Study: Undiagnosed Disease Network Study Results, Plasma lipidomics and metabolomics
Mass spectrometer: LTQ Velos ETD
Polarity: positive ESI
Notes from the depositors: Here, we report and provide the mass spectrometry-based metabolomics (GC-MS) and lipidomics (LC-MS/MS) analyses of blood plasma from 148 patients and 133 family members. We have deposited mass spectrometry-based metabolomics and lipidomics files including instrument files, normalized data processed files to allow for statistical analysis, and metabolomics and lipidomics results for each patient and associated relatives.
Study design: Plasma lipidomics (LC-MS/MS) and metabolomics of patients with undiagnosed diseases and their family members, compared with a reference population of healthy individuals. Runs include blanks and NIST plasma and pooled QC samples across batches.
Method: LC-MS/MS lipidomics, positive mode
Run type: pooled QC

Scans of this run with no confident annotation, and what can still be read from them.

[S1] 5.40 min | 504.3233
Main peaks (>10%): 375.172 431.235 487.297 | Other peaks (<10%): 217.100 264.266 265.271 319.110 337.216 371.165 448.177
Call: Ion formula probably C29H47NO4P+. Confidence 0.59.
Chance of each structure for C29H43O4P [M+NH4]+: CC(C)(C)c1cc2c(c(C(C)(C)C)c1)OP(=O)(O)Oc1c(cc(C(C)(C)C)cc1C(C)(C)C)C2, p=0.47 | something else, p=0.53
Peak assignments: 487.297 = C29H44O4P+ (loss of NH3) | 431.235 = C25H36O4P+ (loss of C4H11N) | 375.172 = C21H28O4P+ | 319.110 = C17H20O4P+

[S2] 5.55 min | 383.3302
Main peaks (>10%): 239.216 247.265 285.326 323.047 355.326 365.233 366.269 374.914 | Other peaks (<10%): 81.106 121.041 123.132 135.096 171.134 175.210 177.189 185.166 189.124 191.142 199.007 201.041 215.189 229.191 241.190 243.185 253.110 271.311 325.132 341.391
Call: Ion formula probably C27H43O+. A better scan would help confirm this.

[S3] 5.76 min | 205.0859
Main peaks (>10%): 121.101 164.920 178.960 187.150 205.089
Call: Reads as inorganic or metal-containing ion. A better scan would help confirm this. Confidence 0.78.

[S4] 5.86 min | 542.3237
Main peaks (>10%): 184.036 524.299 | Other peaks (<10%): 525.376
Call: Likely the lipid LPC 20:5 (C28H48NO7P, [M+H]+). A better scan would help confirm this. Confidence 0.73.
Peak assignments: 184.036 = C4H11NO5P+

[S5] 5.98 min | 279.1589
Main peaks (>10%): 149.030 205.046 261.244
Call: Composition C16H23O4+; not identified further. A better scan would help confirm this. Much of the strong signal is not assigned to this ion.

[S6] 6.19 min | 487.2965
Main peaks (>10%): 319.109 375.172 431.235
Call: Tentatively CC(C)(C)c1cc2c(c(C(C)(C)C)c1)OP(=O)(O)Oc1c(cc(C(C)(C)C)cc1C(C)(C)C)C2 (C29H43O4P, [M+H]+). Class: Organic phosphoric acids and derivatives. Confidence 0.54.
Chance of each structure for C29H43O4P [M+H]+: CC(C)(C)c1cc2c(c(C(C)(C)C)c1)OP(=O)(O)Oc1c(cc(C(C)(C)C)cc1C(C)(C)C)C2, p=0.54 | CC(C)(C)c1ccc2c(C(C)(C)C)c1Cc1c(C(C)(C)C)ccc(c1C(C)(C)C)OP(=O)(O)O2, p=0.04 | COP1(=O)Oc2c(cc(C(C)(C)C)cc2C(C)(C)C)-c2cc(C(C)(C)C)cc(C(C)(C)C)c2O1, p=0.04 | CC(C)(C)c1cc2c(c(C(C)(C)C)c1)Cc1c(cc(C(C)(C)C)cc1C(C)(C)C)OP(=O)(O)O2, p=0.04 | something else, p=0.34
Peak assignments: 431.235 = C25H36O4P+ (loss of C4H8) | 375.172 = C21H28O4P+ | 319.109 = C17H20O4P+

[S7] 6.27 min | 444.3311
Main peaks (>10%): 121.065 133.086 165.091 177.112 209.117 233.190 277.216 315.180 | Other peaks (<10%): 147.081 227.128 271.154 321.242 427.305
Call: Likely CC(C)(C)CC(C)(C)c1ccc(OCCOCCOCCOCCOCCO)cc1 (C24H42O6, [M+NH4]+). Class: Benzene and substituted derivatives. Confidence 0.71.
Chance of each structure for C24H42O6 [M+NH4]+: CC(C)(C)CC(C)(C)c1ccc(OCCOCCOCCOCCOCCO)cc1, p=0.71 | CCCCCC(C)(C)c1ccc(OCCOCCOCCOCCOCCO)cc1, p=0.04 | something else, p=0.25
Peak assignments: 427.305 = C24H43O6+ (loss of NH3) | 315.180 = C16H27O6+ (*c1ccc(OCCOCCOCCOCCOCCO)cc1) | 271.154 = C14H23O5+ | 233.190 = C16H25O+ (*CCOc1ccc(C(C)(C)CC(C)(C)C)cc1) | 227.128 = C12H19O4+ | 209.117 = C12H17O3+ | 165.091 = C10H13O2+ | 147.081 = C10H11O+ | 121.065 = C8H9O+

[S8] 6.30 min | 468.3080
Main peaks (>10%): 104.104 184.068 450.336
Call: Composition C22H47NO7P+; not identified further. Much of the strong signal is not assigned to this ion.
